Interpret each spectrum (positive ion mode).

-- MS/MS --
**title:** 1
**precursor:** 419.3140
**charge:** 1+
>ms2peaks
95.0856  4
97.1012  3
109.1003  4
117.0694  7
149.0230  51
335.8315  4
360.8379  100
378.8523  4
Ion C26H43O4+, likely [M+H]+ of C26H42O4; structure open. Much of the strong signal is not assigned to this ion. Retention time: 78.7 min.

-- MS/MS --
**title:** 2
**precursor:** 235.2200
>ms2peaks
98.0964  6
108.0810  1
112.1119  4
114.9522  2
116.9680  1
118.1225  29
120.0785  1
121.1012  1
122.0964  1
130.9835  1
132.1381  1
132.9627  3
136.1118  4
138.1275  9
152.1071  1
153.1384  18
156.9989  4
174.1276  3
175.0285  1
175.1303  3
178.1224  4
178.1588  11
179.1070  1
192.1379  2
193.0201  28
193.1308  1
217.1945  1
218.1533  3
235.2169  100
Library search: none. No formula scored well. Retention time: 78.3 min.

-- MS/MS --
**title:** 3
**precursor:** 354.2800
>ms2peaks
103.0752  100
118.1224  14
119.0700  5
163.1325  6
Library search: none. No formula scored well. Small ions: 163.1325 C8H19O3+, 119.0700 C5H11O3+, 118.1224 C6H16NO+. Retention time: 79.2 min.

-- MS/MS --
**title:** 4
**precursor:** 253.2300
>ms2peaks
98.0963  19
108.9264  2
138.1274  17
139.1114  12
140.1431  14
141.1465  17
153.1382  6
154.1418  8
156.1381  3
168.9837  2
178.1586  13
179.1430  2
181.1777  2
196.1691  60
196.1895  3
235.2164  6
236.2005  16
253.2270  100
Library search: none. No formula scored well. Retention time: 78.2 min.

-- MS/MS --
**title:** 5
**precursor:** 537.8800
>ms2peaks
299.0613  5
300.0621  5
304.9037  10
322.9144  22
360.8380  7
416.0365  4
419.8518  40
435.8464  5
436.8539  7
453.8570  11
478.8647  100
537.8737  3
Likely inorganic or metal-containing ion. Retention time: 78.2 min.

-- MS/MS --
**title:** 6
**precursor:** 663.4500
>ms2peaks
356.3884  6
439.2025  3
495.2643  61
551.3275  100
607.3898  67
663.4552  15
Likely Tris(2,4-di-tert-butylphenyl)phosphate, CC(C)(C)c1ccc(OP(=O)(Oc2ccc(C(C)(C)C)cc2C(C)(C)C)Oc2ccc(C(C)(C)C)cc2C(C)(C)C)c(C(C)(C)C)c1 (C42H63O4P, [M+H]+). Retention time: 79.0 min.
Fragment ions: m/z 663.4552 precursor; m/z 607.3898 C38H56O4P+ loss of C4H8; m/z 551.3275 C34H48O4P+ loss of C8H16; m/z 495.2643 C30H40O4P+ loss of C12H24
Chance of each structure for C42H63O4P [M+H]+: 0.79 Tris(2,4-di-tert-butylphenyl)phosphate, CC(C)(C)c1ccc(OP(=O)(Oc2ccc(C(C)(C)C)cc2C(C)(C)C)Oc2ccc(C(C)(C)C)cc2C(C)(C)C)c(C(C)(C)C)c1; 0.04 tris(3,5-ditert-butylphenyl) phosphate, CC(C)(C)c1cc(OP(=O)(Oc2cc(C(C)(C)C)cc(C(C)(C)C)c2)Oc2cc(C(C)(C)C)cc(C(C)(C)C)c2)cc(C(C)(C)C)c1; 0.17 not listed

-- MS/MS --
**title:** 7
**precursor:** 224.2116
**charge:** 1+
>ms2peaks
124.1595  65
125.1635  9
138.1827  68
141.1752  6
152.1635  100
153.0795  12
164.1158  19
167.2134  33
Composition C13H26N3+; not identified further. A better scan would help confirm this. Much of the strong signal is not assigned to this ion. Retention time: 78.2 min.

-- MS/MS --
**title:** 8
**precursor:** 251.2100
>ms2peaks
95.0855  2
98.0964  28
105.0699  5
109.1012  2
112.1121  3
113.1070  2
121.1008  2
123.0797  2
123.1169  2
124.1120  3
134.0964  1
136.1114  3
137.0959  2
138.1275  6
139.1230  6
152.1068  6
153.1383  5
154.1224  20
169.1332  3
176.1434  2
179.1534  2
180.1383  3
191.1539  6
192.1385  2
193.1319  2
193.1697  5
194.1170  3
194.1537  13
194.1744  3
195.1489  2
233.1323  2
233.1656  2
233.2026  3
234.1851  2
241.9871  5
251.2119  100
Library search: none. Formula candidates: C15H27N2O+ 0.90. The first would be C15H26N2O as [M+H]+. Assuming C15H27N2O+: fragments: 234.1851 C15H24NO+, 195.1489 C11H19N2O+, 194.1537 C12H20NO+, 193.1697 C12H21N2+, 192.1385 C12H18NO+, 191.1539 C12H19N2+, 180.1383 C11H18NO+, 179.1534 C11H19N2+, 176.1434 C12H18N+, 169.1332 C9H17N2O+, 154.1224 C9H16NO+, 153.1383 C9H17N2+, 152.1068 C9H14NO+, 139.1230 C8H15N2+, 138.1275 C9H16N+, 137.0959 C9H13O+, 136.1114 C9H14N+, 134.0964 C9H12N+, 124.1120 C8H14N+, 123.1169 C9H15+, 123.0797 C8H11O+, 121.1008 C9H13+, 113.1070 C6H13N2+, 112.1121 C7H14N+, 109.1012 C8H13+, 105.0699 C8H9+, 98.0964 C6H12N+, 95.0855 C7H11+. Retention time: 79.1 min.

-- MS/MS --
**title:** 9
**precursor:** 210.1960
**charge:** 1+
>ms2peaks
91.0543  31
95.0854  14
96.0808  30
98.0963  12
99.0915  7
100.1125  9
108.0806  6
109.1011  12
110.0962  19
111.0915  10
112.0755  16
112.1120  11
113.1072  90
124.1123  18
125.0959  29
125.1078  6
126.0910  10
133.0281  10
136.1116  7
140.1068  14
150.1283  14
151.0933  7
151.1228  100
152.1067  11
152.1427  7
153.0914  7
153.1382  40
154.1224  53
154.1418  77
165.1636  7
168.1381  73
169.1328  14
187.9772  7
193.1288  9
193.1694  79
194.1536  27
Ion C12H24N3+, likely [M+H]+ of C12H23N3; structure open. A better scan would help confirm this. Retention time: 79.0 min.
Fragment ions: m/z 193.1694 C12H21N2+ loss of NH3; m/z 153.1382 C9H17N2+ loss of C3H7N; m/z 152.1427 C10H18N+ loss of C2H6N2; m/z 151.1228 C9H15N2+ loss of C3H9N; m/z 150.1283 C10H16N+ loss of C2H8N2; m/z 136.1116 C9H14N+ loss of C3H10N2; m/z 125.1078 C7H13N2+ loss of C5H11N; m/z 124.1123 C8H14N+ loss of C4H10N2; m/z 113.1072 C6H13N2+ loss of C6H11N; m/z 112.1120 C7H14N+ loss of C5H10N2; m/z 111.0915 C6H11N2+ loss of C6H13N; m/z 110.0962 C7H12N+ loss of C5H12N2; m/z 109.1011 C8H13+ loss of C4H11N3; m/z 108.0806 C7H10N+ loss of C5H14N2; m/z 100.1125 C6H14N+ loss of C6H10N2; m/z 99.0915 C5H11N2+ loss of C7H13N; m/z 98.0963 C6H12N+ loss of C6H12N2; m/z 96.0808 C6H10N+ loss of C6H14N2; m/z 95.0854 C7H11+ loss of C5H13N3; m/z 91.0543 C7H7+ loss of C5H17N3

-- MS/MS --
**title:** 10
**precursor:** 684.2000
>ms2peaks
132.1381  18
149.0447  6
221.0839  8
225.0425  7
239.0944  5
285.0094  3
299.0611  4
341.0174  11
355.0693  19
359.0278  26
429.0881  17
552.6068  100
Likely siloxane background ion. Retention time: 79.3 min.

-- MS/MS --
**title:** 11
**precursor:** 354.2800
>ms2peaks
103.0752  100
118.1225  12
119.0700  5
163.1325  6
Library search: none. No formula scored well. Small ions: 163.1325 C8H19O3+, 119.0700 C5H11O3+, 118.1225 C6H16NO+. Retention time: 78.1 min.

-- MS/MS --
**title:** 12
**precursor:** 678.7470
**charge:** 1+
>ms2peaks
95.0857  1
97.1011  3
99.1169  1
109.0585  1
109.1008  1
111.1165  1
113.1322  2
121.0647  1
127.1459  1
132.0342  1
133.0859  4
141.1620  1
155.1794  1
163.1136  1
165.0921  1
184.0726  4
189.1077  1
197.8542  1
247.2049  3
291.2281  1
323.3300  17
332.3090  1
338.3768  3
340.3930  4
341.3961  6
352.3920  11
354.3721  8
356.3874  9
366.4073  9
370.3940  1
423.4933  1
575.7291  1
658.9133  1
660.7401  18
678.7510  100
Ion formula probably C46H96NO+. Retention time: 78.7 min.
Fragment ions: m/z 678.7510 precursor; m/z 660.7401 C46H94N+ loss of H2O; m/z 423.4933 C30H63+; m/z 366.4073 C25H52N+; m/z 356.3874 C23H50NO+; m/z 354.3721 C23H48NO+; m/z 352.3920 C24H50N+; m/z 340.3930 C23H50N+; m/z 338.3768 C23H48N+; m/z 323.3300 C22H43O+; m/z 155.1794 C11H23+; m/z 113.1322 C8H17+; m/z 111.1165 C8H15+; m/z 109.1008 C8H13+; m/z 99.1169 C7H15+; m/z 97.1011 C7H13+; m/z 95.0857 C7H11+

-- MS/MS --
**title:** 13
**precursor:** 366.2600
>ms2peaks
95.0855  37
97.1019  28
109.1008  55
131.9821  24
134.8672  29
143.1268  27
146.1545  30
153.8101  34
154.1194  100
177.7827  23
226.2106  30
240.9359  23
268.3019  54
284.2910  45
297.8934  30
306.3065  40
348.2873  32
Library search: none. No formula scored well. Small ions: 146.1545 C8H20NO+, 109.1008 C8H13+, 97.1019 C7H13+, 95.0855 C7H11+. Retention time: 79.1 min.

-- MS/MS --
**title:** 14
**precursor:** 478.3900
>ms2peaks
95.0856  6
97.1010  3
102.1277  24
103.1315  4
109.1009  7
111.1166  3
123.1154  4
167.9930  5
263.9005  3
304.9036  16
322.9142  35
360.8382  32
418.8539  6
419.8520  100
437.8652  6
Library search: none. No formula scored well. Small ions: 109.1009 C8H13+, 102.1277 C6H16N+, 95.0856 C7H11+. Retention time: 78.0 min.

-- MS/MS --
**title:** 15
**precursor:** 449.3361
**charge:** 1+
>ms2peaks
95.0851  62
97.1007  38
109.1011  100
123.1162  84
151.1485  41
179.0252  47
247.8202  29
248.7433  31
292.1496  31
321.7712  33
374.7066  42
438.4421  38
Ion formula probably C26H45N2O4+. A better scan would help confirm this. Retention time: 79.0 min.
Fragment ions: m/z 151.1485 C11H19+; m/z 123.1162 C9H15+; m/z 109.1011 C8H13+; m/z 97.1007 C7H13+; m/z 95.0851 C7H11+

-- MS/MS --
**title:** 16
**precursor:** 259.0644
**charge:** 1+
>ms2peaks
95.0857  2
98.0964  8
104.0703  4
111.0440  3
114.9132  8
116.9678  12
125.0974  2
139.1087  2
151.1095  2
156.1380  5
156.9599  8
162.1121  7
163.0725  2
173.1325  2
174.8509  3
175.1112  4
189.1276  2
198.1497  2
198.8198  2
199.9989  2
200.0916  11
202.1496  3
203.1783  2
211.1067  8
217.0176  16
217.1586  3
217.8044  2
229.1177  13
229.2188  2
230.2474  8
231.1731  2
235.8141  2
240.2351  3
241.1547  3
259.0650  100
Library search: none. No formula scored well. Losses from the precursor: C3H6 to 217.0176. Small ions: 95.0857 C7H11+. Retention time: 78.9 min.

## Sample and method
Organism or sample type: Homo sapiens
MS platform: LTQ Orbitrap Velos
This injection: treatment: icMERS-CoV infection; method: lipidomics LC-MS/MS positive mode, HSS T3 column, LTQ Orbitrap Velos; material: primary human airway epithelial cells; time: 48 h
Title: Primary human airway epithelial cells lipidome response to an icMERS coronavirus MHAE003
